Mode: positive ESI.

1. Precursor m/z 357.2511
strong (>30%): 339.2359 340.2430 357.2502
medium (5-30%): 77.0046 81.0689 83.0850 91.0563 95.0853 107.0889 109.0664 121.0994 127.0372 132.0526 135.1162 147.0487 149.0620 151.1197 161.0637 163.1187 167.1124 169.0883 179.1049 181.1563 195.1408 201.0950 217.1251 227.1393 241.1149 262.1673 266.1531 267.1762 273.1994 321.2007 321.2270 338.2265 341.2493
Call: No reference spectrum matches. No formula scored well. Small ions: 135.1162 C10H15+, 95.0853 C7H11+, 83.0850 C6H11+, 81.0689 C6H9+. Elutes at 4.2 min.

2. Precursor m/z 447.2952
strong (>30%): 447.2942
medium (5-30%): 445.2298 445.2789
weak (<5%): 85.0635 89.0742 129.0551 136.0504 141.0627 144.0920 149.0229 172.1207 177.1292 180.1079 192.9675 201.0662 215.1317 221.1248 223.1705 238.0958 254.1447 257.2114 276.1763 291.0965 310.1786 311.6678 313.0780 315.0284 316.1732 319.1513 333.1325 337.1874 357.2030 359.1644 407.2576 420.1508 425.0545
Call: Ion formula probably C21H44NaO8+. Another ion of the same compound would help confirm this. Elutes at 4.2 min.

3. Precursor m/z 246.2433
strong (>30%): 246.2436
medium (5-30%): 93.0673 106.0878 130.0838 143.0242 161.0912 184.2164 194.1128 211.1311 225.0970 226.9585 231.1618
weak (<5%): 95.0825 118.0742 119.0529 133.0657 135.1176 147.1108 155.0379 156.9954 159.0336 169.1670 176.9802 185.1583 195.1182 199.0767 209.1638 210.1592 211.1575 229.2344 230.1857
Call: Ion formula probably C14H32NO2+. A better scan would help confirm this. Elutes at 4.3 min.

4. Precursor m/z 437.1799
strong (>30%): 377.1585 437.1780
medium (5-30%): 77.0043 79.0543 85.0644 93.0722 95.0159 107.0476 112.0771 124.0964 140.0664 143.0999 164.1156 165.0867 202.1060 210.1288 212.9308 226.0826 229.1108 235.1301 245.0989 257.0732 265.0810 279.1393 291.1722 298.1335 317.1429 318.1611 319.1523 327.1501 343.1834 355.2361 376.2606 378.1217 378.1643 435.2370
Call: Ion formula probably C20H30NaO9+. A better scan would help confirm this. Elutes at 4.3 min.

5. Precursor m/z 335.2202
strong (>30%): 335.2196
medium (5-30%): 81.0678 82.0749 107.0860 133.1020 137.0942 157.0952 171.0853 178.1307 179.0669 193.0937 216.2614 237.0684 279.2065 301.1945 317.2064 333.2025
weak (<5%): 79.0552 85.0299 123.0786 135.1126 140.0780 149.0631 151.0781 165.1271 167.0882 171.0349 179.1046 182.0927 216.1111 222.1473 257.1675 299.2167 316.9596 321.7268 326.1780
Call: Ion formula probably C18H32NaO4+. A better scan would help confirm this. Elutes at 4.2 min.

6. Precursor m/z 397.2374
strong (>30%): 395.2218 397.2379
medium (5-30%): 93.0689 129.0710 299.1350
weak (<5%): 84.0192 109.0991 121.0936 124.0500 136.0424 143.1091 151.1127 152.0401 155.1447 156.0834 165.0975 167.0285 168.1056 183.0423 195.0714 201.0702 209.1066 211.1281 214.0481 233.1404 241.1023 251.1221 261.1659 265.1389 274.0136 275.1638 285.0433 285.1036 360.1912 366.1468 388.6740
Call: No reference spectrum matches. No formula scored well. Small ions: 124.0500 C5H6N3O+, 93.0689 C7H9+. Elutes at 4.3 min.

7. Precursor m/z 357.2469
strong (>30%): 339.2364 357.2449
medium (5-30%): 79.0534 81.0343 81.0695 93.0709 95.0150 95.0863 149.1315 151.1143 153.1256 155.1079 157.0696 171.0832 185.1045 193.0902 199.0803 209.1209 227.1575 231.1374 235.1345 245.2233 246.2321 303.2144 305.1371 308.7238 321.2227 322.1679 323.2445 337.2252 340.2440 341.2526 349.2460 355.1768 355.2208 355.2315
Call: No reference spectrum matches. Ranked ion formulas (unconfirmed): C20H37O3S+ (51% of fragment height). Losses from the precursor: H2O to 339.2364. Small ions: 149.1315 C11H17+, 95.0863 C7H11+, 81.0695 C6H9+, 81.0343 C5H5O+, 79.0534 C6H7+. Elutes at 4.3 min.

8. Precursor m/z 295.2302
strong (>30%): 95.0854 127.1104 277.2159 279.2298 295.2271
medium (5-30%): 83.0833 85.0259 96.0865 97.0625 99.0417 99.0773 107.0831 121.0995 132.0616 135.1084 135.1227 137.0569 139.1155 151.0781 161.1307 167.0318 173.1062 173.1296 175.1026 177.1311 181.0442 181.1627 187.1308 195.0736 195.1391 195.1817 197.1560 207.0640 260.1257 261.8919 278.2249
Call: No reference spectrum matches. No formula scored well. Small ions: 95.0854 C7H11+. Elutes at 4.2 min.

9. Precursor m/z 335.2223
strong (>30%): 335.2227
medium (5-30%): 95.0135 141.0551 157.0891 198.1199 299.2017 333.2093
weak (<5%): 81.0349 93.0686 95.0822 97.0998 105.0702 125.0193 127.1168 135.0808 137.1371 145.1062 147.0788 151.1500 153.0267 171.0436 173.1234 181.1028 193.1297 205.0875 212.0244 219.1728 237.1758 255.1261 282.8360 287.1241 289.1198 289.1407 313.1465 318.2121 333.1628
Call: Ion formula probably C20H31O4+. Elutes at 4.2 min.

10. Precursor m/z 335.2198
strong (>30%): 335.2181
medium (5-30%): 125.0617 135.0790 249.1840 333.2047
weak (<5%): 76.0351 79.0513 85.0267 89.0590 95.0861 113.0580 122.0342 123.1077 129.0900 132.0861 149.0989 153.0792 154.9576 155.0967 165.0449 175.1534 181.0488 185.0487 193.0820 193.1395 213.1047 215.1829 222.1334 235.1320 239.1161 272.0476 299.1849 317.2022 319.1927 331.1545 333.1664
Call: Ion formula probably C18H32NaO4+. A better scan would help confirm this. Elutes at 4.2 min.

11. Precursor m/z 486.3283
strong (>30%): 143.1060 [C8H15O2+] 469.3003 [C22H45O10+ loss of NH3]
medium (5-30%): 144.1095 486.3274 [precursor]
weak (<5%): 90.0637 95.0878 119.0872 119.8599 141.0901 143.0756 144.0909 145.1113 177.1173 179.1005 201.0799 216.1031 219.1222 241.1274 257.0878 257.1357 260.1313 261.1509 271.1731 275.1762 288.1523 309.1582 334.1981 350.2374 362.1449 375.2020 378.9699 387.7299 425.2782 468.4420 470.3112 484.3070
Call: Ion formula probably C22H48NO10+. Another ion of the same compound would help confirm this. Confidence 0.64. Elutes at 4.3 min.

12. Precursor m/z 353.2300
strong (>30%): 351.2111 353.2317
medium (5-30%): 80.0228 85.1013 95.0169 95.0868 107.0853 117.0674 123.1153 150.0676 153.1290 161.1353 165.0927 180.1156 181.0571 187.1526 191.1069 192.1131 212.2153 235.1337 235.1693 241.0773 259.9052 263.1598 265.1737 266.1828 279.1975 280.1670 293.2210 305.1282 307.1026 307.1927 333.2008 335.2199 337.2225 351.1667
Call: Ion formula probably C20H33O5+. A better scan would help confirm this. Elutes at 4.2 min.

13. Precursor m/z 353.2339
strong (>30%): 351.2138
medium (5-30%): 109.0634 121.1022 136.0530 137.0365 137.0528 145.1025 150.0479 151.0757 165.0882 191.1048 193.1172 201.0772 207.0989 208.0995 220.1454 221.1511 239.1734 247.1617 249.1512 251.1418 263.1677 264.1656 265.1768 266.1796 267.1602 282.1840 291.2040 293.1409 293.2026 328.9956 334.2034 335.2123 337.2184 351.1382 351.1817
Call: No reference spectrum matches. Ranked ion formulas (unconfirmed): C20H33O5+ (29% of fragment height). Elutes at 4.3 min.

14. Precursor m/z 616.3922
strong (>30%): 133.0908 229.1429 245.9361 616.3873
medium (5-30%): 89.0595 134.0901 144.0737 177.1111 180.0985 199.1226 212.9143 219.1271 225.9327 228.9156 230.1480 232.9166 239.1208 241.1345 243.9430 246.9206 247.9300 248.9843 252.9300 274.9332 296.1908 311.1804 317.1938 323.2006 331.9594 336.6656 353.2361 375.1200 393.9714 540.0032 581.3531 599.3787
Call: Ion formula probably C28H58NO13+. A better scan would help confirm this. Some main peaks are unassigned, so the spectrum may be mixed. Elutes at 4.2 min.

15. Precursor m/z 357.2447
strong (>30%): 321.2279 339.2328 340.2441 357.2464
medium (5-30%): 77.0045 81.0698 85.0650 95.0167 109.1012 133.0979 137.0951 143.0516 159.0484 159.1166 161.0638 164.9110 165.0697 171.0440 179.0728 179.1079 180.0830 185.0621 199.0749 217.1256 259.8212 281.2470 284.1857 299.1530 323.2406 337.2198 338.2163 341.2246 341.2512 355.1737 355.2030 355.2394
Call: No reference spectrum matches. No formula scored well. Losses from the precursor: H2O to 339.2328. Small ions: 109.1012 C8H13+, 85.0650 C5H9O+, 81.0698 C6H9+. Elutes at 4.2 min.

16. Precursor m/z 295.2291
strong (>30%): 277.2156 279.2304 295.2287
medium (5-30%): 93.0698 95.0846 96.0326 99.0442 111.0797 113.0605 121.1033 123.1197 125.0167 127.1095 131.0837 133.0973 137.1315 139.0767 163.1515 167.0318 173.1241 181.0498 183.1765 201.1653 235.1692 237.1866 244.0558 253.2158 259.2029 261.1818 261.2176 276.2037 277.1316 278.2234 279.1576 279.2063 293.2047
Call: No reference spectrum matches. No formula scored well. Small ions: 95.0846 C7H11+, 93.0698 C7H9+. Elutes at 4.3 min.

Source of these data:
Source: Homo sapiens
Mass spectrometer: maXis
Study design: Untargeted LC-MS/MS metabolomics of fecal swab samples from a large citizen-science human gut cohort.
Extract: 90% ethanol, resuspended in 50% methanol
Clinical group: healthy
Material: feces
Study: AmericanGut3K dataset
